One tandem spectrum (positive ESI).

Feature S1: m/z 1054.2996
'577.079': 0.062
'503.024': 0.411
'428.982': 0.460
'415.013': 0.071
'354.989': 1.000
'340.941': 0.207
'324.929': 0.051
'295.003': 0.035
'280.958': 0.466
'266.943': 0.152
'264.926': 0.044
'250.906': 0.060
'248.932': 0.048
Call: Reads as siloxane background ion. A better scan would help confirm this. (p = 0.93). Elutes at 25.2 min.

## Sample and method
Organism: Homo sapiens
MS platform: LTQ Orbitrap Velos
Study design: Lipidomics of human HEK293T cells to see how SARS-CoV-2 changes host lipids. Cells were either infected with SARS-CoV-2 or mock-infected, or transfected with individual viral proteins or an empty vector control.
Treatment: mock infection
Strain: HEK293T-ACE2
Material: cells
Study: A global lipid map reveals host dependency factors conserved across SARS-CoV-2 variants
